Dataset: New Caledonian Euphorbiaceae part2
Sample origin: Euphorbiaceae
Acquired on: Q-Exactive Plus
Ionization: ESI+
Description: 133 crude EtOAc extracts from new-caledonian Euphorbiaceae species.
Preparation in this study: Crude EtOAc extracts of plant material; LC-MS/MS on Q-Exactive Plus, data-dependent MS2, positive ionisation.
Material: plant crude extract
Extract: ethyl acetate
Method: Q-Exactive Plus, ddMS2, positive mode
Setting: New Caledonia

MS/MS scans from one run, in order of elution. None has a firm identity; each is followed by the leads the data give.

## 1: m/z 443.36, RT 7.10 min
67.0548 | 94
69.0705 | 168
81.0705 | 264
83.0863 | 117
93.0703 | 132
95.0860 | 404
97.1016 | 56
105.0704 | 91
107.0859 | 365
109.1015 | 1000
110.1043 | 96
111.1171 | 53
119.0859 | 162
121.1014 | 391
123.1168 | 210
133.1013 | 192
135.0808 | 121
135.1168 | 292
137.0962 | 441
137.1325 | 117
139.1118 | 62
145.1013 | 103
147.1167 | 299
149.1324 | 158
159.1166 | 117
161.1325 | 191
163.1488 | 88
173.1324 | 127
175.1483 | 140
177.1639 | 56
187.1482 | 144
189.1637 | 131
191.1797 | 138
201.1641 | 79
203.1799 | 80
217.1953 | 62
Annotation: Small ions: 173.1324 C13H17+, 163.1488 C12H19+, 161.1325 C12H17+, 159.1166 C12H15+, 145.1013 C11H13+, 139.1118 C9H15O+, 137.1325 C10H17+, 137.0962 C9H13O+, 135.0808 C9H11O+, 119.0859 C9H11+, 111.1171 C8H15+, 109.1015 C8H13+, 107.0859 C8H11+, 105.0704 C8H9+, 97.1016 C7H13+, 95.0860 C7H11+, 93.0703 C7H9+, 81.0705 C6H9+, 69.0705 C5H9+, 67.0548 C5H7+. No formula scored well. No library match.

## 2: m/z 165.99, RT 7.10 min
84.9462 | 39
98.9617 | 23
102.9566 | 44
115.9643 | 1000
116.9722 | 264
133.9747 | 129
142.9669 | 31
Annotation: Likely inorganic or metal-containing ion. (p = 0.80)

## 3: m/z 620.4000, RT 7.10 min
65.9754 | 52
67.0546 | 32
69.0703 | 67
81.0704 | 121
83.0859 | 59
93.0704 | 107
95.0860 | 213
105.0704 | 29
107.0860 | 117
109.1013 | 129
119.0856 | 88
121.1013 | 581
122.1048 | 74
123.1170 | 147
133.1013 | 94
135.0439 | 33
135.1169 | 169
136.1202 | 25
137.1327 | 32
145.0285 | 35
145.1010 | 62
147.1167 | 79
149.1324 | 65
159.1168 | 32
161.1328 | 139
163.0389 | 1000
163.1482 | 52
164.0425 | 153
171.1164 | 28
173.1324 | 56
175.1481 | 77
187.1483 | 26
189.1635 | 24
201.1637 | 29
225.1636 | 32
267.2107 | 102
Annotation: Tentative composition C39H55O6+. What was isolated is the M+1 isotope of that ion. (p = 0.64)

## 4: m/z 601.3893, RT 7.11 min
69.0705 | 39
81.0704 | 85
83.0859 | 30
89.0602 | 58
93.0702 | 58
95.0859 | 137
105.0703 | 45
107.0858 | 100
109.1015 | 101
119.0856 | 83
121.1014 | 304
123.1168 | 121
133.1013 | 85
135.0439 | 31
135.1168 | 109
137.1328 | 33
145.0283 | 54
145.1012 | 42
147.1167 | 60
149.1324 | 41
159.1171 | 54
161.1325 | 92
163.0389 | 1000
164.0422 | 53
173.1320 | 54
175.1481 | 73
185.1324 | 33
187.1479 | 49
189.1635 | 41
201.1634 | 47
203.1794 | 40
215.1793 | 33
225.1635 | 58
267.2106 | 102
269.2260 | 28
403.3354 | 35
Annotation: Small ions: 161.1325 C12H17+, 159.1171 C12H15+, 119.0856 C9H11+, 109.1015 C8H13+, 107.0858 C8H11+, 95.0859 C7H11+, 93.0702 C7H9+, 89.0602 C4H9O2+, 81.0704 C6H9+. No formula scored well. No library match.

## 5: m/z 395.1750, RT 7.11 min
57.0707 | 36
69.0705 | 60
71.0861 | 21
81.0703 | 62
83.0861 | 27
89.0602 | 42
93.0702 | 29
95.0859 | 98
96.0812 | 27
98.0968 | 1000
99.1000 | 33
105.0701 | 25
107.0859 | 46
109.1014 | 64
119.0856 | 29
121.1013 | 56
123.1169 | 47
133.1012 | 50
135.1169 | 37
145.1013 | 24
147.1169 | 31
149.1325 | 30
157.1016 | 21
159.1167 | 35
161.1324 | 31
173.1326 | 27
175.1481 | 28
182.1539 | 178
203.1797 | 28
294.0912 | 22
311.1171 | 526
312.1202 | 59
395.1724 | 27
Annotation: Small ions: 109.1014 C8H13+, 98.0968 C6H12N+, 95.0859 C7H11+, 81.0703 C6H9+, 69.0705 C5H9+. No formula scored well. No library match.

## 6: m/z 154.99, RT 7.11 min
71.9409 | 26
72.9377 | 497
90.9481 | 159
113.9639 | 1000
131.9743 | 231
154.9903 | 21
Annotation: Likely inorganic or metal-containing ion. (p = 0.80)

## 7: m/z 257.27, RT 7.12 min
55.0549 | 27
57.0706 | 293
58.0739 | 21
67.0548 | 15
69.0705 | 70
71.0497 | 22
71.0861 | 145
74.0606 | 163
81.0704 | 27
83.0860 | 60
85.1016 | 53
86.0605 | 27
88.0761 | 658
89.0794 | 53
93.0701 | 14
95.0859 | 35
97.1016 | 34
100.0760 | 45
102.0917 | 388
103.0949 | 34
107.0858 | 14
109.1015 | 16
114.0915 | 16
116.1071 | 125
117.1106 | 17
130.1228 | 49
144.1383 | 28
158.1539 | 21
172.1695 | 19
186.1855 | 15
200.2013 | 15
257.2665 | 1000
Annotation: Small ions: 57.0706 C4H9+. No formula scored well. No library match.

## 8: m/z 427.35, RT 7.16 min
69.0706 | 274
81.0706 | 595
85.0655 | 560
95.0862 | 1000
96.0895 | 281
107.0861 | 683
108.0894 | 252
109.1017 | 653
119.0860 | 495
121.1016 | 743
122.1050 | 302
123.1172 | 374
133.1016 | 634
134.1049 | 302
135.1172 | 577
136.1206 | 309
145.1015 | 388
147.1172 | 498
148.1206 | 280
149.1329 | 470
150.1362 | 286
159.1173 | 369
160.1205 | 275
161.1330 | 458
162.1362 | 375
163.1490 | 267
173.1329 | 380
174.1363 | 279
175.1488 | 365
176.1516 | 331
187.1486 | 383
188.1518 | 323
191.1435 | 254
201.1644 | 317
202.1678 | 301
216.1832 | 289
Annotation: Small ions: 173.1329 C13H17+, 163.1490 C12H19+, 161.1330 C12H17+, 159.1173 C12H15+, 145.1015 C11H13+, 119.0860 C9H11+, 109.1017 C8H13+, 107.0861 C8H11+, 95.0862 C7H11+, 85.0655 C5H9O+, 81.0706 C6H9+. No formula scored well. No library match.

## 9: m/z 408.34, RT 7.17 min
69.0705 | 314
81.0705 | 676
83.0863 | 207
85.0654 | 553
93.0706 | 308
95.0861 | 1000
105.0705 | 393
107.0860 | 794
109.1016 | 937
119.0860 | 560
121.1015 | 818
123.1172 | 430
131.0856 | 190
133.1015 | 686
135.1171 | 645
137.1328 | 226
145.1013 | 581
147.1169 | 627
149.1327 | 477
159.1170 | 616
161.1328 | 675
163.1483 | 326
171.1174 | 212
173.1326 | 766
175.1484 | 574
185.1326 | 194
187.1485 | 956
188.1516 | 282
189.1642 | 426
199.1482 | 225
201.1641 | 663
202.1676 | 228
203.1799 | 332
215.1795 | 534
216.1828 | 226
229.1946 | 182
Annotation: Small ions: 173.1326 C13H17+, 171.1174 C13H15+, 163.1483 C12H19+, 161.1328 C12H17+, 159.1170 C12H15+, 145.1013 C11H13+, 137.1328 C10H17+, 131.0856 C10H11+, 119.0860 C9H11+, 109.1016 C8H13+, 107.0860 C8H11+, 105.0705 C8H9+, 95.0861 C7H11+, 93.0706 C7H9+, 85.0654 C5H9O+, 81.0705 C6H9+, 69.0705 C5H9+. No formula scored well. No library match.

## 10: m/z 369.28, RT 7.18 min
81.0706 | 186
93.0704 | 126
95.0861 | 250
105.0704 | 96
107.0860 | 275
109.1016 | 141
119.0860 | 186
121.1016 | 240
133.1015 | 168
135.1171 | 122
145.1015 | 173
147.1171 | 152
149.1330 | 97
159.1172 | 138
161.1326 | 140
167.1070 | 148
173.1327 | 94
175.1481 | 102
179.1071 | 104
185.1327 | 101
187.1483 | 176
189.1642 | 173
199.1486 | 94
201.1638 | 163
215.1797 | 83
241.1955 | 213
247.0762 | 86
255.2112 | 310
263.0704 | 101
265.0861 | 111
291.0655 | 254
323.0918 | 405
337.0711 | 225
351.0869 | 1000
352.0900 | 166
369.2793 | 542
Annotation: Small ions: 173.1327 C13H17+, 161.1326 C12H17+, 159.1172 C12H15+, 145.1015 C11H13+, 119.0860 C9H11+, 109.1016 C8H13+, 107.0860 C8H11+, 105.0704 C8H9+, 95.0861 C7H11+, 93.0704 C7H9+, 81.0706 C6H9+. No formula scored well. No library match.

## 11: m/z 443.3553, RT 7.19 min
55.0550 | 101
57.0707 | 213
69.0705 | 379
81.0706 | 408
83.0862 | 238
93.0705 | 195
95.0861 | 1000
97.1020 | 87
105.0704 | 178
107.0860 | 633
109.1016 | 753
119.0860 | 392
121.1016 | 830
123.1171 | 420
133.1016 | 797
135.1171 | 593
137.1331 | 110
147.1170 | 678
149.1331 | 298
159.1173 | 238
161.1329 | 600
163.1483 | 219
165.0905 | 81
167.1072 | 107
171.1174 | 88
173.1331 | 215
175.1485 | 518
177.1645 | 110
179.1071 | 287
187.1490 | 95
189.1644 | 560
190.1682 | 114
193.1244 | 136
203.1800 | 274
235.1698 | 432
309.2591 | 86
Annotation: Small ions: 173.1331 C13H17+, 171.1174 C13H15+, 167.1072 C10H15O2+, 163.1483 C12H19+, 161.1329 C12H17+, 159.1173 C12H15+, 137.1331 C10H17+, 119.0860 C9H11+, 109.1016 C8H13+, 107.0860 C8H11+, 105.0704 C8H9+, 97.1020 C7H13+, 95.0861 C7H11+, 93.0705 C7H9+, 83.0862 C6H11+, 81.0706 C6H9+, 69.0705 C5H9+. No formula scored well. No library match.

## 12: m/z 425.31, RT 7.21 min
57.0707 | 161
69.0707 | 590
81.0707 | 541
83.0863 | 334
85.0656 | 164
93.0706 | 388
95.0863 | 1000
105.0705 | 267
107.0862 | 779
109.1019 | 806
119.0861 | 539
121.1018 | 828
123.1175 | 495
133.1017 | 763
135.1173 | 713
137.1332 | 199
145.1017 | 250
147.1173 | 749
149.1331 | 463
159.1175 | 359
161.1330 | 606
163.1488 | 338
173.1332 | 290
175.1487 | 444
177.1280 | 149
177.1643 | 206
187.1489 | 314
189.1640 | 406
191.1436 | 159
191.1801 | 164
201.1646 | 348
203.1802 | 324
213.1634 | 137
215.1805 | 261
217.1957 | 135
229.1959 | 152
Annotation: Small ions: 173.1332 C13H17+, 163.1488 C12H19+, 161.1330 C12H17+, 159.1175 C12H15+, 145.1017 C11H13+, 137.1332 C10H17+, 119.0861 C9H11+, 109.1019 C8H13+, 107.0862 C8H11+, 105.0705 C8H9+, 95.0863 C7H11+, 93.0706 C7H9+, 83.0863 C6H11+. No formula scored well. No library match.

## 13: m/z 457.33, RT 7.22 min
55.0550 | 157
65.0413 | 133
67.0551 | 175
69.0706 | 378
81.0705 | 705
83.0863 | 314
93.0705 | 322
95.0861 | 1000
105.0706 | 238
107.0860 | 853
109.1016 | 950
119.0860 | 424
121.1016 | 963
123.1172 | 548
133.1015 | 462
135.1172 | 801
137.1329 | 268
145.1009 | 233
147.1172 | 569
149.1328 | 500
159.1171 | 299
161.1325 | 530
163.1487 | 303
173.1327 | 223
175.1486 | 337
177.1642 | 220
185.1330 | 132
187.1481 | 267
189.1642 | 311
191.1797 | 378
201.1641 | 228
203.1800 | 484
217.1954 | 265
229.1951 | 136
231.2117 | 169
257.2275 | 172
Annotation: Small ions: 173.1327 C13H17+, 163.1487 C12H19+, 161.1325 C12H17+, 159.1171 C12H15+, 137.1329 C10H17+, 119.0860 C9H11+, 109.1016 C8H13+, 107.0860 C8H11+, 105.0706 C8H9+, 95.0861 C7H11+, 93.0705 C7H9+, 83.0863 C6H11+, 81.0705 C6H9+. No formula scored well. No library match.

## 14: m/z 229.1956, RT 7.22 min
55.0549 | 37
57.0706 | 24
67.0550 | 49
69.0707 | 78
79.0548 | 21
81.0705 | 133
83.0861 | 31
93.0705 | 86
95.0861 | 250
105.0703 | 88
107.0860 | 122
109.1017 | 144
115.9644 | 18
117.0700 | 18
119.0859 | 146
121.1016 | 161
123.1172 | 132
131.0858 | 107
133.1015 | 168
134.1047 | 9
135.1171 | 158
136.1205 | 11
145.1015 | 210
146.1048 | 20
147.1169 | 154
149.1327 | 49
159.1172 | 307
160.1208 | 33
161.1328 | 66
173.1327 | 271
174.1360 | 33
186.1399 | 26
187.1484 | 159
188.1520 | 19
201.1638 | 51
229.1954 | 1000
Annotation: Small ions: 173.1327 C13H17+, 161.1328 C12H17+, 159.1172 C12H15+, 145.1015 C11H13+, 131.0858 C10H11+, 119.0859 C9H11+, 117.0700 C9H9+, 109.1017 C8H13+, 107.0860 C8H11+, 105.0703 C8H9+, 95.0861 C7H11+, 93.0705 C7H9+, 83.0861 C6H11+, 81.0705 C6H9+, 79.0548 C6H7+. No formula scored well. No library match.

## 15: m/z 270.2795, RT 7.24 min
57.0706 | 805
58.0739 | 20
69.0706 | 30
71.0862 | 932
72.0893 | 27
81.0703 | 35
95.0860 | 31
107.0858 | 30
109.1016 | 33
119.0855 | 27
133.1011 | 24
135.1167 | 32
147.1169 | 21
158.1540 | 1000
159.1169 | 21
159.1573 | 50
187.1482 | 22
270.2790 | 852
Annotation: Small ions: 158.1540 C9H20NO+, 71.0862 C5H11+. No formula scored well. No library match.

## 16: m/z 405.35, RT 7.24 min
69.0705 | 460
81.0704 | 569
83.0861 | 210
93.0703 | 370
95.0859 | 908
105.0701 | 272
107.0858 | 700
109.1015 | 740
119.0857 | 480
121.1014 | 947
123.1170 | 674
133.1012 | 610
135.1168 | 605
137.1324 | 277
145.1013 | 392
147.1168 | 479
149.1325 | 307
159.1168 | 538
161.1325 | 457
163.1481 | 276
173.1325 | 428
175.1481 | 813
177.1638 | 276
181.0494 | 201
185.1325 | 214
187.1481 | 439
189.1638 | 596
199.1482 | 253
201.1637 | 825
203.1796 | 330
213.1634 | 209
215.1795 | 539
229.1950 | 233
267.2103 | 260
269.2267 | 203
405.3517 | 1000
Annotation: Small ions: 173.1325 C13H17+, 163.1481 C12H19+, 161.1325 C12H17+, 159.1168 C12H15+, 145.1013 C11H13+, 137.1324 C10H17+, 119.0857 C9H11+, 109.1015 C8H13+, 107.0858 C8H11+, 105.0701 C8H9+, 95.0859 C7H11+, 93.0703 C7H9+, 83.0861 C6H11+, 81.0704 C6H9+, 69.0705 C5H9+. No formula scored well. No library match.
